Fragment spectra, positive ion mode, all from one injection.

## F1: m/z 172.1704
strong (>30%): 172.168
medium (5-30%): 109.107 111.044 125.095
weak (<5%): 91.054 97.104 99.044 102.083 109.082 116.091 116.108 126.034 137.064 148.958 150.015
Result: Neutral losses: C4H8 to 116.108. The ion is C10H22NO+. This scan alone may not settle the call. RT 256 s.

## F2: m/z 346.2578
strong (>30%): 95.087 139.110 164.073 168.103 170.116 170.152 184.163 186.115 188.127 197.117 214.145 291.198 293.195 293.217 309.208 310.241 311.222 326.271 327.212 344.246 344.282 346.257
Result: Neutral losses: H2O + NH3 to 311.222. Tentative composition C18H36NO5+. This scan alone may not settle the call. Estimated probability 0.76. RT 256 s.

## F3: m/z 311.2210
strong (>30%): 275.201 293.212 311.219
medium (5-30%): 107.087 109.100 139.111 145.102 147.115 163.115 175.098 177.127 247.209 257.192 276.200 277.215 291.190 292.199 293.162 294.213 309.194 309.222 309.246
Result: Neutral losses: H2O to 293.212, 2 H2O to 275.201, 3 H2O to 257.192. Assigned ions: 293.212 C18H29O3+, 275.201 C18H27O2+, 257.192 C18H25O+, 177.127 C12H17O+, 175.098 C8H15O4+, 139.111 C9H15O+. Ion C18H31O4+, likely [M+H]+ of C18H30O4; structure open. Estimated probability 0.71. RT 257 s.

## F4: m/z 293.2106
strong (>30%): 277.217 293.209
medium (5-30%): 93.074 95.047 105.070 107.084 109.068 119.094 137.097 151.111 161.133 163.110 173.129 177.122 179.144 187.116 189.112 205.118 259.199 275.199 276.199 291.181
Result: Neutral losses: H2O to 275.199. Fragment formulas: 275.199 C18H27O2+, 161.133 C12H17+, 151.111 C10H15O+. Tentative composition C18H29O3+. RT 258 s.

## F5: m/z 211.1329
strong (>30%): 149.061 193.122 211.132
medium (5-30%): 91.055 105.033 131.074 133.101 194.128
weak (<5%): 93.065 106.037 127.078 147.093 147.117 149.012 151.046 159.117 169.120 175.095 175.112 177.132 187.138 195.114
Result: Neutral losses: H2O to 193.122. The ion is C12H19O3+. This scan alone may not settle the call. Estimated probability 0.96. RT 260 s.

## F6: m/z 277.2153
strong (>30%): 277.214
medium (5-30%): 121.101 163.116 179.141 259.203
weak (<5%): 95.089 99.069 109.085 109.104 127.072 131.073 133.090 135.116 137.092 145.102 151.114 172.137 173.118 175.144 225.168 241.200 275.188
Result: Assigned ions: 259.203 C18H27O+, 179.141 C12H19O+, 121.101 C9H13+. Tentative composition C18H29O2+. RT 261 s.

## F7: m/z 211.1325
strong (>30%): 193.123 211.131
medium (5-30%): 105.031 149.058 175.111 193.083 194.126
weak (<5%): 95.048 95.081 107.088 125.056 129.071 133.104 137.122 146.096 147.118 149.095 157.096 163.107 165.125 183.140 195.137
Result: Neutral losses: H2O to 193.123, 2 H2O to 175.111. The ion is C12H19O3+. This scan alone may not settle the call. RT 264 s.

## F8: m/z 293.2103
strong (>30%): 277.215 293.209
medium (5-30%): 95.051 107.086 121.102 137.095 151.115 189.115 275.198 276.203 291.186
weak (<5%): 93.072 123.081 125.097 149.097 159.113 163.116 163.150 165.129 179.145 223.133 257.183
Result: Peaks explained: 275.198 C18H27O2+, 95.051 C6H7O+. The ion is C18H29O3+. RT 264 s.

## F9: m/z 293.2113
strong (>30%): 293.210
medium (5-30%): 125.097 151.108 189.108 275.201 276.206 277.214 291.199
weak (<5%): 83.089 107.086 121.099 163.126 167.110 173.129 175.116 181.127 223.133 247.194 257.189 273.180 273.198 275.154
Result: Neutral losses: H2O to 275.201. Fragment formulas: 275.201 C18H27O2+, 257.189 C18H25O+, 223.133 C13H19O3+, 125.097 C8H13O+, 107.086 C8H11+. Tentative composition C18H29O3+. RT 265 s.

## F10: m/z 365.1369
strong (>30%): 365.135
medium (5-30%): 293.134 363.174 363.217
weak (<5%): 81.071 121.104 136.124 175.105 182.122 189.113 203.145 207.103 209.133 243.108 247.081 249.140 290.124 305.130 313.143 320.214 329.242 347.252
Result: Small ions: 81.071 C6H9+. RT 265 s.

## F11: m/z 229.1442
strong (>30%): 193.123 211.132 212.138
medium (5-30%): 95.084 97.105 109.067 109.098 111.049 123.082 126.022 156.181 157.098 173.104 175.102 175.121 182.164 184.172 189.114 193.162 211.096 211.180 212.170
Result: Neutral losses: 2 H2O to 193.123. The ion is C12H21O4+. This scan alone may not settle the call. Estimated probability 0.96. RT 267 s.

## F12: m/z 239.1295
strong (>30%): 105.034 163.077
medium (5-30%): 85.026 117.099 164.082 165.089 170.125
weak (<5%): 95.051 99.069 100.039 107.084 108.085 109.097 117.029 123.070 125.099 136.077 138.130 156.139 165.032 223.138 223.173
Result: Ion C13H19O4+, likely [M+H]+ of C13H18O4; structure open. Class: Benzene and substituted derivatives. This scan alone may not settle the call. Estimated probability 0.90. RT 267 s.
Possible structures for C13H18O4 [M+H]+ (probability): 1-(2-hydroxypropoxy)propan-2-yl benzoate, CC(O)COCC(C)OC(=O)c1ccccc1 (16%) | 1-(1-hydroxypropan-2-yloxy)propan-2-yl benzoate, CC(CO)OCC(C)OC(=O)c1ccccc1 (7%) | 2-(2-hydroxypropoxy)propyl benzoate, CC(O)COC(C)COC(=O)c1ccccc1 (7%) | 3-(3-hydroxypropoxy)propyl benzoate, O=C(OCCCOCCCO)c1ccccc1 (5%) | 2-(1-hydroxypropan-2-yloxy)propyl benzoate, CC(CO)OC(C)COC(=O)c1ccccc1 (4%) | none of these (61%)

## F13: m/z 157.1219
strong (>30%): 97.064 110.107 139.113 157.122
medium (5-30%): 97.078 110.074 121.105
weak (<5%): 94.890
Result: Fragment formulas: 139.113 C9H15O+, 97.064 C6H9O+. Ion C9H17O2+, likely [M+H]+ of C9H16O2; structure open. Estimated probability 0.82. RT 268 s.
Possible structures for C9H16O2 [M+H]+ (probability): 7-propyloxepan-2-one, CCCC1CCCCC(=O)O1 (8%) | -Nonanolactone, CCCCCC1CCC(=O)O1 (6%) | ethyl 2-heptenoate, CCCCC=CC(=O)OCC (5%) | none of these (81%)

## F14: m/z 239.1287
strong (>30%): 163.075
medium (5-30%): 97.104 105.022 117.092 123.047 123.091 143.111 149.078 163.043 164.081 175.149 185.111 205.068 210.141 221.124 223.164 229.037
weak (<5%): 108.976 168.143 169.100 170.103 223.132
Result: Ion C13H19O4+, likely [M+H]+ of C13H18O4; structure open. Class: Benzene and substituted derivatives. This scan alone may not settle the call. Estimated probability 0.93. RT 271 s.
Possible structures for C13H18O4 [M+H]+ (probability): 1-(2-hydroxypropoxy)propan-2-yl benzoate, CC(O)COCC(C)OC(=O)c1ccccc1 (30%) | 3-(3-hydroxypropoxy)propyl benzoate, O=C(OCCCOCCCO)c1ccccc1 (11%) | 2-(2-hydroxypropoxy)propyl benzoate, CC(O)COC(C)COC(=O)c1ccccc1 (5%) | 1-(1-hydroxypropan-2-yloxy)propan-2-yl benzoate, CC(CO)OCC(C)OC(=O)c1ccccc1 (5%) | 2-(1-hydroxypropan-2-yloxy)propyl benzoate, CC(CO)OC(C)COC(=O)c1ccccc1 (3%) | none of these (46%)

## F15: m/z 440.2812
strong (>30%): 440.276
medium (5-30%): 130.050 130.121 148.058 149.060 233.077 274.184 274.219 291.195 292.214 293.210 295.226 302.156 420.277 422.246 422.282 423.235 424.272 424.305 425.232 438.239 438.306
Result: Neutral losses: HF to 420.277. RT 273 s.

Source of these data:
Sample origin: Homo sapiens
Mass spectrometer: maXis
Study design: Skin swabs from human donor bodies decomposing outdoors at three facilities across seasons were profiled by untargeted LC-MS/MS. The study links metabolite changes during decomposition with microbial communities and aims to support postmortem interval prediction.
Material: skin swab
Extract: 80% methanol
Method: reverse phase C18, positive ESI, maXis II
Clinical group: deceased
Treatment: decomposition of donor body outdoors
Data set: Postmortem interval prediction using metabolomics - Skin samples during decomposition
